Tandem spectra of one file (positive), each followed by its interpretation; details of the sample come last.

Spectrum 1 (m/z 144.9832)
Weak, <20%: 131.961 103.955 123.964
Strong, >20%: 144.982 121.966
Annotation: Likely inorganic or metal-containing ion. A better scan would help confirm this. Estimated probability 0.64. RT = 558 s

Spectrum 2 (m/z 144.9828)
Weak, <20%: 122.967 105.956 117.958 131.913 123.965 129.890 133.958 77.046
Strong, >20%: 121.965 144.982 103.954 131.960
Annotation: Likely inorganic or metal-containing ion. Estimated probability 0.80. RT = 483 s

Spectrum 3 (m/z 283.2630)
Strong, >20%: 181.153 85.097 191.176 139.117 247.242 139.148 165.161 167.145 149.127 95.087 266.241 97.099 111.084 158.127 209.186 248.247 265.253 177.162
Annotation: Small ions: 139.148 C10H19+, 95.087 C7H11+. RT = 470 s

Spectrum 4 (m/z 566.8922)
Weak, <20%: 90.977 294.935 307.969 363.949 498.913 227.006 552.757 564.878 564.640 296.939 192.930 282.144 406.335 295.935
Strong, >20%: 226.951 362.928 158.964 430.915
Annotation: Likely inorganic or metal-containing ion. A better scan would help confirm this. Estimated probability 0.56. RT = 596 s

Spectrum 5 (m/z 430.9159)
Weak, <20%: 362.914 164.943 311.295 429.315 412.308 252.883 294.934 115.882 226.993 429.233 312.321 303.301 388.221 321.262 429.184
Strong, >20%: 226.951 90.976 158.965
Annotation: Likely inorganic or metal-containing ion. A better scan would help confirm this. Estimated probability 0.76. RT = 573 s

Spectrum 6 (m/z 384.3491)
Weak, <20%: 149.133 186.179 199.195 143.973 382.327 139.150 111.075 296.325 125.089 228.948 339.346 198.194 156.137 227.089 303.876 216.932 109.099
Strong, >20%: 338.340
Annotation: Best ion formula, uncertain: C23H46NO3+. RT = 589 s

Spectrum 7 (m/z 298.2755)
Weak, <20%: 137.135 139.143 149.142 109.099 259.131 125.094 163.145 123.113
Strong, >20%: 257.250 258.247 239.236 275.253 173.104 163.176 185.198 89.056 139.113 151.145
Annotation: Best ion formula, uncertain: C18H36NO2+. Much of the strong signal is not assigned to this ion. RT = 465 s

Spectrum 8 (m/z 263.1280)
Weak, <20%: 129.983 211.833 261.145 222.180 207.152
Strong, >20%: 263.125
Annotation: Best ion formula, uncertain: C13H20NaO4+. A better scan would help confirm this. RT = 577 s

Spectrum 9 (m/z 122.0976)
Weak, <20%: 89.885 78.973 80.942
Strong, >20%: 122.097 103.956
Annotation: Best ion formula, uncertain: C8H12N+. RT = 576 s

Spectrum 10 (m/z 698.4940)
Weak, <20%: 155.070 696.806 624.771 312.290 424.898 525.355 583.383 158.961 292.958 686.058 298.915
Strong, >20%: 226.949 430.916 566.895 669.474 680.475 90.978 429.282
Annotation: Losses from the precursor: H2O to 680.475. RT = 575 s

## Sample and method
Sample origin: Homo sapiens
MS platform: maXis
This injection: clinical group: healthy; extract: ethanol-water (1:1); method: C18 reverse phase, ESI positive, maXis; material: hand skin swab
Project: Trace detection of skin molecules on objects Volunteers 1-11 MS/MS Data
